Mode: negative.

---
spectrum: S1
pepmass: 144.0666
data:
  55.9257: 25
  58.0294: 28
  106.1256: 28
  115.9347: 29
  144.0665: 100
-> Likely formula C6H11NO3 ([M-H]-, ion C6H10NO3-). It comes off at 400 s. Energy setting: 25.

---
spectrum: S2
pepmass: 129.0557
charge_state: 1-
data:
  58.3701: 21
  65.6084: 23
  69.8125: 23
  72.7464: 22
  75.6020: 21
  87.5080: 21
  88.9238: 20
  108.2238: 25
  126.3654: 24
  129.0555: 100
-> Ion formula C6H9O3-; adduct and structure open. This scan alone may not settle the call. Much of the strong signal is not assigned to this ion. It comes off at 538 s. Energy setting: 25.

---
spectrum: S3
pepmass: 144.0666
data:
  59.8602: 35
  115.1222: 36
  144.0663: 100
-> Tentative composition C6H10NO3-. This scan alone may not settle the call. It comes off at 453 s. Energy setting: 25.

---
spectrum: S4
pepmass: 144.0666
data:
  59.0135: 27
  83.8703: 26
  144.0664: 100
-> Likely formula C6H11NO3 ([M-H]-, ion C6H10NO3-). This scan alone may not settle the call. It comes off at 490 s. Energy setting: 25.
Ranked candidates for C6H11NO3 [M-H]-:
- 4-acetamidobutanoate, CC(=O)NCCCC(=O)O: 0.17
- Allysine, NC(CCCC=O)C(=O)O: 0.03
- 4-hydroxy-5-propan-2-yl-1,3-oxazolidin-2-one, CC(C)C1OC(=O)NC1O: 0.03
- not listed: 0.77

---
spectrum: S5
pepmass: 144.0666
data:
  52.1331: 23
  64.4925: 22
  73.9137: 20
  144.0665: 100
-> Ion formula C6H10NO3-; adduct and structure open. This scan alone may not settle the call. It comes off at 435 s. Energy setting: 25.

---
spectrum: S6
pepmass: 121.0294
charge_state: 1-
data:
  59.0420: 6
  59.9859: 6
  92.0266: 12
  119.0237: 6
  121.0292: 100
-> Likely formula C7H6O2 ([M-H]-, ion C7H5O2-). It comes off at 507 s. Energy setting: 25.

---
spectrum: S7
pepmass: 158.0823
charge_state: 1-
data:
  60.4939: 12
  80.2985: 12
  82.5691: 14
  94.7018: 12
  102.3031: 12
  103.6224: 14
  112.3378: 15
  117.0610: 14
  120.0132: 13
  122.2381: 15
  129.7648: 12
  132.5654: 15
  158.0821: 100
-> Tentative composition C7H12NO3-. This scan alone may not settle the call. Much of the strong signal is not assigned to this ion. It comes off at 535 s. Energy setting: 25.

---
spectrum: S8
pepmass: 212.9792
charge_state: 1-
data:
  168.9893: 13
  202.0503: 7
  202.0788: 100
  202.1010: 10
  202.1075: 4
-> Mass differences fit CO2 to 168.9893. Ion formula C4F7O2-; adduct and structure open. Much of the strong signal is not assigned to this ion. It comes off at 425 s. Energy setting: 25.

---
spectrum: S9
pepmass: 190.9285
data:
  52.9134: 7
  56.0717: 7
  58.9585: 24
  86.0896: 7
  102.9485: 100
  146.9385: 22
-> Likely inorganic or metal-containing ion. It comes off at 476 s. Energy setting: 25.

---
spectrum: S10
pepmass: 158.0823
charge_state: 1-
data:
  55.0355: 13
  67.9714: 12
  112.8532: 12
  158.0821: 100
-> Tentative composition C7H12NO3-. It comes off at 463 s. Energy setting: 25.

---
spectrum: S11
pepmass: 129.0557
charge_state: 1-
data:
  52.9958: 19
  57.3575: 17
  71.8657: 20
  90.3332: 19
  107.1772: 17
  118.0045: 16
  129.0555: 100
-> Ion formula C6H9O3-; adduct and structure open. This scan alone may not settle the call. Much of the strong signal is not assigned to this ion. It comes off at 416 s. Energy setting: 25.

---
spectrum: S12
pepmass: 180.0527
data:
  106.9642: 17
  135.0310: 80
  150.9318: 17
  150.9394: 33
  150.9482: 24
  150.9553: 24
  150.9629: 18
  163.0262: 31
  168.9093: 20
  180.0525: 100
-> Mass differences fit NH3 to 163.0262, CH3NO to 135.0310. Tentative composition C6H6N5O2-. It comes off at 528 s. Energy setting: 25.

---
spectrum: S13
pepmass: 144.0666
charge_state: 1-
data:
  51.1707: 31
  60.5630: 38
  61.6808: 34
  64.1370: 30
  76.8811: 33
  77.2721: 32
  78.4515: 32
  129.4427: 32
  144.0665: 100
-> Ion formula C6H10NO3-; adduct and structure open. This scan alone may not settle the call. Much of the strong signal is not assigned to this ion. It comes off at 536 s. Energy setting: 25.

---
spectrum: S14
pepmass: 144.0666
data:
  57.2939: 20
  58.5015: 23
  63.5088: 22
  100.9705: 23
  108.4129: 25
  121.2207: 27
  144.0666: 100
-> Ion formula C6H10NO3-; adduct and structure open. This scan alone may not settle the call. It comes off at 408 s. Energy setting: 25.

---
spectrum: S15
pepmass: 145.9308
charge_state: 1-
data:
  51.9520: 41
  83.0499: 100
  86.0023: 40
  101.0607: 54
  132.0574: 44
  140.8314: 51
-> Likely inorganic or metal-containing ion. This scan alone may not settle the call. It comes off at 548 s. Energy setting: 25.

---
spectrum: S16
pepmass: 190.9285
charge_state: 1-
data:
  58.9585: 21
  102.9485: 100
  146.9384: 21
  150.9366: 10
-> Likely inorganic or metal-containing ion. It comes off at 453 s. Energy setting: 25.

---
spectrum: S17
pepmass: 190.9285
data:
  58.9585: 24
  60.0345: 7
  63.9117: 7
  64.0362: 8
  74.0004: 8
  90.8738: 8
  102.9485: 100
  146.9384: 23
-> Likely inorganic or metal-containing ion. It comes off at 531 s. Energy setting: 25.

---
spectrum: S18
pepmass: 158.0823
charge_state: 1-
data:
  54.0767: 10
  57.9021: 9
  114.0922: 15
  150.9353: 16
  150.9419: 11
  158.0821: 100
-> Mass differences fit CO2 to 114.0922. Likely formula C7H13NO3 ([M-H]-, ion C7H12NO3-). It comes off at 483 s. Energy setting: 25.

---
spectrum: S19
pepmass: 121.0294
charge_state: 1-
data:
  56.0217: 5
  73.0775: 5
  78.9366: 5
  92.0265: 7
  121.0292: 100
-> Likely formula C7H6O2 ([M-H]-, ion C7H5O2-). It comes off at 434 s. Energy setting: 25.

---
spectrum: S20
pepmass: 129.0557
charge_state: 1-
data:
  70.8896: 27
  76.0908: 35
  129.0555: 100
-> Ion formula C6H9O3-; adduct and structure open. This scan alone may not settle the call. It comes off at 461 s. Energy setting: 25.

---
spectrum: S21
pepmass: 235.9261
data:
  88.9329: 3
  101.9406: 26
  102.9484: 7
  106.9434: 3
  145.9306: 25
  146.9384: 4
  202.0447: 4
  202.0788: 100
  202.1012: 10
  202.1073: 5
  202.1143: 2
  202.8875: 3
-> Likely inorganic or metal-containing ion. It comes off at 545 s. Energy setting: 25.

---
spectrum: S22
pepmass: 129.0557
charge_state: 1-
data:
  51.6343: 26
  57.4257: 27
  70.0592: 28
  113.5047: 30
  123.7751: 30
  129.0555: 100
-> Ion formula C6H9O3-; adduct and structure open. This scan alone may not settle the call. Much of the strong signal is not assigned to this ion. It comes off at 526 s. Energy setting: 25.

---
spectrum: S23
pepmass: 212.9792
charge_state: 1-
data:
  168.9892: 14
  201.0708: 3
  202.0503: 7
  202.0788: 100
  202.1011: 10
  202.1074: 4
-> Mass differences fit CO2 to 168.9892. Ion formula C4F7O2-; adduct and structure open. Much of the strong signal is not assigned to this ion. It comes off at 472 s. Energy setting: 25.

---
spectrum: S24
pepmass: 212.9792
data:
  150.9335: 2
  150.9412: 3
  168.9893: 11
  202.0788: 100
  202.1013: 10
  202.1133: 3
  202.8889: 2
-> Mass differences fit CO2 to 168.9893. Ion formula C4F7O2-; adduct and structure open. Much of the strong signal is not assigned to this ion. It comes off at 518 s. Energy setting: 25.

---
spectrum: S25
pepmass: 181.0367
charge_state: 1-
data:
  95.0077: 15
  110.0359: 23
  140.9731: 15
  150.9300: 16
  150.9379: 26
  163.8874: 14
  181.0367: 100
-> Likely formula C6H6N4O3 ([M-H]-, ion C6H5N4O3-). It comes off at 462 s. Energy setting: 25.

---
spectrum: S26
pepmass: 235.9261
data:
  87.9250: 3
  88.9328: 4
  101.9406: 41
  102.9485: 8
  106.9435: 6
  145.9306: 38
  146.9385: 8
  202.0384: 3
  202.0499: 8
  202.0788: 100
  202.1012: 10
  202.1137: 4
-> Likely inorganic or metal-containing ion. It comes off at 433 s. Energy setting: 25.

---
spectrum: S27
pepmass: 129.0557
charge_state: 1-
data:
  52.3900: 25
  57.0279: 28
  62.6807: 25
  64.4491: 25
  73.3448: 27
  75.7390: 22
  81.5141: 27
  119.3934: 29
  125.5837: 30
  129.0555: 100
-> Ion formula C6H9O3-; adduct and structure open. This scan alone may not settle the call. Much of the strong signal is not assigned to this ion. It comes off at 433 s. Energy setting: 25.

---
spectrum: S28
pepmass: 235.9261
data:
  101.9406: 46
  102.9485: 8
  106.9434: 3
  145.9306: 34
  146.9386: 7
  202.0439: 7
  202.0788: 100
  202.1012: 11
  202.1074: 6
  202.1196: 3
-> Likely inorganic or metal-containing ion. It comes off at 406 s. Energy setting: 25.

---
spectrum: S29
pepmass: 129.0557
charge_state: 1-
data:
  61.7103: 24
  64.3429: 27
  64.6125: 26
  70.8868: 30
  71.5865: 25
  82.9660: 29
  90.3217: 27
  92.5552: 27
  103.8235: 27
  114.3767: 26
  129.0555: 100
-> Ion formula C6H9O3-; adduct and structure open. This scan alone may not settle the call. Much of the strong signal is not assigned to this ion. It comes off at 424 s. Energy setting: 25.

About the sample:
Species: Homo sapiens
Acquired on: Thermo Fisher Scientific Orbitrap Fusion
Study design: The study asks whether maternal vitamin D status relates to neuroactive metabolites in breast milk and in the stool of breastfed infants. Three mother-infant dyads with sufficient and three with deficient maternal serum vitamin D were compared by untargeted LC-MS/MS of milk and stool.
Clinical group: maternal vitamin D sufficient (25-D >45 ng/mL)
Material: infant stool
Extract: methanol
Sample: sample source: Infant Stool MS Ionization; chromatography: Reversed phase; Phenomenex Luna C18 (100 mm x 1 mm, 3-micron, 100 angstrom Pore)
Project: Maternal Vitamin D Status Influences Neuroactive Metabolites in Breast Milk and Shapes the Infant Gut Metabolome
